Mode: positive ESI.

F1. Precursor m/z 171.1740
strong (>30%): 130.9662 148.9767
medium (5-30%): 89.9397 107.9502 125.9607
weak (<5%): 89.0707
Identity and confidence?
The ion is C11H23O+. A better scan would help confirm this. Some main peaks are unassigned, so the spectrum may be mixed. Eluted at 0.2 min.

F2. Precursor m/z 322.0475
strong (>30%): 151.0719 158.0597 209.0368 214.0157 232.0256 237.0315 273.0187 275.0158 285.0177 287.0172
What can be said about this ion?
No confident formula. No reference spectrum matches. Eluted at 1.0 min.

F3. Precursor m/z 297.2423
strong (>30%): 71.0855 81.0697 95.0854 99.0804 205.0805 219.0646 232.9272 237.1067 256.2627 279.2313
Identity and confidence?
The ion is C18H33O3+. Confidence 0.98. Eluted at 1.7 min.
Assigned peaks: 279.2313 = C18H31O2+ (loss of H2O); 99.0804 = C6H11O+; 95.0854 = C7H11+; 81.0697 = C6H9+; 71.0855 = C5H11+

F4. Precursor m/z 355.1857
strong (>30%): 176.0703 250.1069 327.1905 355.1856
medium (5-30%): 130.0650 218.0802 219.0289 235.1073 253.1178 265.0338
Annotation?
Ion formula probably C17H27N2O6+. Confidence 0.59. Eluted at 2.5 min.
Assigned peaks: 355.1856 = C17H27N2O6+ precursor; 327.1905 = C16H27N2O5+ (loss of CO); 253.1178 = C12H17N2O4+; 250.1069 = C13H16NO4+; 235.1073 = C12H15N2O3+; 176.0703 = C10H10NO2+; 130.0650 = C9H8N+

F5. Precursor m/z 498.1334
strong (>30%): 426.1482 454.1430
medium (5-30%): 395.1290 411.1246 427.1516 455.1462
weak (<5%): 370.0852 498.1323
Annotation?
Neutral losses: CO2 to 454.1430. No confident formula. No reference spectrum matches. Eluted at 3.0 min.

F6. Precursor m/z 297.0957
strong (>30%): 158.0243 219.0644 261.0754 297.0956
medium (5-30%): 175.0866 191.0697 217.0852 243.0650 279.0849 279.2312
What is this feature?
Likely formula C14H16O7 ([M+H]+, ion C14H17O7+). A better scan would help confirm this. Confidence 0.80. Eluted at 3.0 min.
Chance of each structure for C14H16O7 [M+H]+: Cc1cc(O)cc2c1C(=O)CC(O)(CC(O)CC(=O)O)O2 (in silico): 0.07; CC(=O)Oc1cc(O)c(C)cc1C(=O)CC(O)CC(=O)O: 0.07; other: 0.86
Assigned peaks: 297.0956 = C14H17O7+ precursor; 279.0849 = C14H15O6+ (loss of H2O); 261.0754 = C14H13O5+ (loss of 2 H2O); 243.0650 = C14H11O4+ (loss of 3 H2O); 219.0644 = C12H11O4+ (loss of C2H6O3); 217.0852 = C13H13O3+ (loss of CH4O4); 191.0697 = C11H11O3+

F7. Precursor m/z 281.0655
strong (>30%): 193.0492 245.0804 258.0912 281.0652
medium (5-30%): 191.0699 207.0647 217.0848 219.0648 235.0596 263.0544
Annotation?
Ion formula probably C13H13O7+. This ion alone may not settle the call. Eluted at 3.3 min.

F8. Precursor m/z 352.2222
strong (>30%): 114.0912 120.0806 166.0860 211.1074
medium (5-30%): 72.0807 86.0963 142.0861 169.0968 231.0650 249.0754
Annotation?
Ion formula probably C18H30N3O4+. Confidence 0.58. Eluted at 3.8 min.
Assigned peaks: 211.1074 = C10H15N2O3+; 169.0968 = C8H13N2O2+; 166.0860 = C9H12NO2+; 142.0861 = C7H12NO2+; 120.0806 = C8H10N+; 114.0912 = C6H12NO+; 86.0963 = C5H12N+; 72.0807 = C4H10N+

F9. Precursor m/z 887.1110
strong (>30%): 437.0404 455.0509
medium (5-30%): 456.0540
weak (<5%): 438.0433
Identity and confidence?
Ion formula probably C38H32N4NaO16S2+. This ion alone may not settle the call. Confidence 0.77. Eluted at 4.5 min.

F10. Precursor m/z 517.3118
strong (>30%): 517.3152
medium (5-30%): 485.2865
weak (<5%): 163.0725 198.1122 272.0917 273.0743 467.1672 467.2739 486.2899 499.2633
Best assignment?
Ion formula probably C28H46NaO7+. Confidence 0.59. Eluted at 4.8 min.
Assigned peaks: 517.3152 = C28H46NaO7+ precursor; 485.2865 = C27H42NaO6+ (loss of CH4O); 163.0725 = C8H12NaO2+

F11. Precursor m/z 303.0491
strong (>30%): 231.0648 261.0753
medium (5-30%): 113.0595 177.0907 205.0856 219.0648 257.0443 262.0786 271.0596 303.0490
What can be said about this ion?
Ion formula probably C15H11O7+. Some main peaks are unassigned, so the spectrum may be mixed. Eluted at 4.8 min.

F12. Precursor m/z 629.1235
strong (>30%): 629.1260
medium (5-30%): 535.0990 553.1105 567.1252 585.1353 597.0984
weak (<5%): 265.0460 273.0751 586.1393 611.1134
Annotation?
Likely formula C31H26O13 ([M+Na]+, ion C31H26NaO13+). Confidence 0.76. Eluted at 5.4 min.
Assigned peaks: 629.1260 = C31H26NaO13+ precursor; 611.1134 = C31H24NaO12+ (loss of H2O); 597.0984 = C30H22NaO12+ (loss of CH4O); 585.1353 = C30H26NaO11+ (loss of CO2); 567.1252 = C30H24NaO10+ (loss of CH2O3); 535.0990 = C29H20NaO9+ (loss of C2H6O4); 273.0751 = C15H13O5+; 265.0460 = C14H10NaO4+

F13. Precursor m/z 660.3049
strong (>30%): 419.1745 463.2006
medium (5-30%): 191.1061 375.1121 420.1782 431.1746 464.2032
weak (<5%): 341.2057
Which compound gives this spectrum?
No confident formula. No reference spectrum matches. Eluted at 6.3 min.

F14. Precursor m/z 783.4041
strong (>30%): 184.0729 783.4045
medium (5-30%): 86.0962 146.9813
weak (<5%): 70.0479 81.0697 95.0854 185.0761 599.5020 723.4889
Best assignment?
Fragments with one fitting formula: 95.0854 C7H11+, 86.0962 C5H12N+, 81.0697 C6H9+. No confident formula. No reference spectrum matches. Eluted at 7.0 min.

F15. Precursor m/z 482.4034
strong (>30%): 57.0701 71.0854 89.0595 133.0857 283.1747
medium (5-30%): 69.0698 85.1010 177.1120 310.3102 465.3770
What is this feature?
Ion formula probably C25H56NO7+. A better scan would help confirm this. Confidence 0.74. Eluted at 7.5 min.
Chance of each structure for C25H52O7 [M+NH4]+: CCCCCCCCCCCCCOCCOCCOCCOCCOCCOCCO: 0.22; CC(C)CCCCCCCCCCOCCOCCOCCOCCOCCOCCO: 0.07; other: 0.71
Assigned peaks: 465.3770 = C25H53O7+ (loss of NH3); 283.1747 = C12H27O7+; 85.1010 = C6H13+; 71.0854 = C5H11+; 69.0698 = C5H9+; 57.0701 = C4H9+

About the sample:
Organism: Alternaria
Mass spectrometer: Q Exactive
Sample: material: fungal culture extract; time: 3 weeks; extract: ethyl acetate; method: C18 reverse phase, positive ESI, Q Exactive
Title: Chemical and Genetic Fungal Diversity
Keywords: LCMS, ALTERNARIA
